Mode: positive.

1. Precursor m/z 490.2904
60.0808 / 16 [C3H10N+]; 72.0807 / 63 [C4H10N+]; 81.0698 / 7 [C6H9+]; 85.0282 / 87 [C4H5O2+]; 95.0854 / 7 [C7H11+]; 123.0440 / 24 [C7H7O2+]; 137.0595 / 100 [C8H9O2+]; 144.1013 / 5 [C7H14NO2+]; 179.0698 / 18 [C10H11O3+]; 249.1481 / 6 [C15H21O3+]; 250.1433 / 70 [C14H20NO3+]; 267.1697 / 34 [C14H23N2O3+]; 410.2524 / 51 [C22H36NO6+]; 445.2323 / 93 [C24H33N2O6+]
Annotation: Ion formula probably C26H40N3O6+. This spectrum alone may not be enough to confirm it. Estimated probability 0.63. Elutes at 4.8 min.

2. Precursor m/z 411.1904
72.0807 / 5 [C4H10N+]; 85.0283 / 9 [C4H5O2+]; 89.0384 / 5 [C7H5+]; 91.0540 / 4; 117.0334 / 20 [C8H5O+]; 119.0490 / 12 [C8H7O+]; 145.0282 / 55 [C9H5O2+]; 147.0438 / 51 [C9H7O2+ coumaroyl acylium]; 149.0592 / 8 [C9H9O2+]; 177.0543 / 100 [C10H9O3+ feruloyl acylium]; 218.1168 / 5 [C13H16NO2+]; 235.1435 / 28 [C13H19N2O2+]; 265.1537 / 19 [C14H21N2O3+]; 411.1903 / 7 [precursor]
Annotation: Likely COc1cc(C=CC(=O)NCCCCNC(=O)C=Cc2ccc(O)cc2)ccc1O (C23H26N2O5, [M+H]+). Class: Cinnamic acids and derivatives. Estimated probability 0.73. Elutes at 4.8 min.
Structure candidates for C23H26N2O5 [M+H]+, most likely first: COc1cc(C=CC(=O)NCCCCNC(=O)C=Cc2ccc(O)cc2)ccc1O, p=73%; Coumaroyl feruloylputrescine, COc1cc(C=CC(=O)N(CCCCN)C(=O)C=Cc2ccc(O)cc2)ccc1O, p=4%; not listed, p=23%

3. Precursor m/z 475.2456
60.0808 / 13 [C3H10N+]; 67.0542 / 6 [C5H7+]; 81.0697 / 13 [C6H9+]; 84.0805 / 5 [C5H10N+]; 85.0282 / 100 [C4H5O2+]; 122.0269 / 12 [C3H8NO2S+]; 130.0855 / 5 [C6H12NO2+]; 144.1020 / 5 [C7H14NO2+]; 151.1116 / 7 [C10H15O+]; 164.0368 / 5 [C5H10NO3S+]; 253.1426 / 17 [C14H21O4+]; 271.1427 / 5; 299.1382 / 21; 475.2458 / 69 [precursor]
Annotation: C22H39N2O7S+; most likely C22H38N2O7S as [M+H]+. No structure assigned. Estimated probability 0.76. Elutes at 4.8 min.
Structure candidates for C22H38N2O7S [M+H]+, most likely first: CCCCCC=CC(CC(=O)OC(CC(=O)[O-])C[N+](C)(C)C)SCC(NC(C)=O)C(=O)O (in silico), p=15%; not listed, p=85%

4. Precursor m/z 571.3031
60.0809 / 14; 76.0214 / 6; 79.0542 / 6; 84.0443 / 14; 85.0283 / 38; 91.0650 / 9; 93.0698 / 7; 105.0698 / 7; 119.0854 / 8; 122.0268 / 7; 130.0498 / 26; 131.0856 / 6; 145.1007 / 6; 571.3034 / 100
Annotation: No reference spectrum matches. Tentative formulas, best first: C28H47N2O8S+ (95% of fragment height). Low-mass fragments fit 145.1007 C11H13+, 131.0856 C10H11+, 130.0498 C5H8NO3+, 119.0854 C9H11+, 105.0698 C8H9+, 93.0698 C7H9+, 85.0283 C4H5O2+, 84.0443 C4H6NO+, 79.0542 C6H7+, 60.0809 C3H10N+. Elutes at 4.8 min.

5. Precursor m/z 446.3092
60.0809 / 5 [C3H10N+]; 72.0807 / 77 [C4H10N+]; 73.0840 / 9; 85.0282 / 22 [C4H5O2+]; 137.0594 / 100 [C8H9O2+]; 138.0629 / 23; 179.0700 / 12 [C10H11O3+]; 180.0732 / 5; 250.1428 / 43; 251.1465 / 24; 267.1695 / 37; 268.1732 / 22; 271.0590 / 4; 446.3094 / 33 [precursor]
Annotation: C23H44NO7+; most likely C23H43NO7 as [M+H]+. No structure assigned. Estimated probability 0.75. Elutes at 4.8 min.

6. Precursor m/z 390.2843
58.0652 / 15 [C3H8N+]; 72.0803 / 7 [C4H10N+]; 74.0597 / 6 [C3H8NO+]; 84.9748 / 6; 86.0598 / 44 [C4H8NO+]; 86.0958 / 6 [C5H12N+]; 88.0374 / 6; 104.0704 / 100 [C4H10NO2+]; 204.1589 / 16 [C10H22NO3+]; 390.2818 / 29 [precursor]
Annotation: Ion formula probably C20H40NO6+. This scan alone may not settle the call. Estimated probability 0.73. Elutes at 4.9 min.

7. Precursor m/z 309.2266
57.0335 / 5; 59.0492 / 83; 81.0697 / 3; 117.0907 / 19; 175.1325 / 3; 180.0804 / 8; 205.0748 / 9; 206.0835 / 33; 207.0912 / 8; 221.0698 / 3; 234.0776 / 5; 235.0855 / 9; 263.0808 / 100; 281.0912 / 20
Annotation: C15H33O6+; most likely C15H32O6 as [M+H]+. No structure assigned. Elutes at 4.9 min.

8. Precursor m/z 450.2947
57.0700 / 5 [C4H9+]; 67.0543 / 5 [C5H7+]; 79.9802 / 4; 81.0697 / 9 [C6H9+]; 83.0602 / 13 [C4H7N2+]; 85.0643 / 7 [C5H9O+]; 95.0601 / 9 [C5H7N2+]; 110.0711 / 83 [C5H8N3+]; 111.0548 / 5 [C5H7N2O+]; 151.1108 / 6 [C10H15O+]; 156.0761 / 14 [C6H10N3O2+]; 293.2079 / 5; 404.2912 / 10 [C23H38N3O3+]; 450.2950 / 100 [precursor]
Annotation: C24H40N3O5+; most likely C24H39N3O5 as [M+H]+. No structure assigned. Class: Carboxylic acids and derivatives. Estimated probability 0.76. Elutes at 4.9 min.

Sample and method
Source: Mus musculus
MS platform: Q Exactive
Preparation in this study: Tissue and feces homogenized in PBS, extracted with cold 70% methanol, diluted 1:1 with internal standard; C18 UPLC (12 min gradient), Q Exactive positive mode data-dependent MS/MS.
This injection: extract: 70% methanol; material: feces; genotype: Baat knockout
Dataset: BAAT knockout mouse metabolome
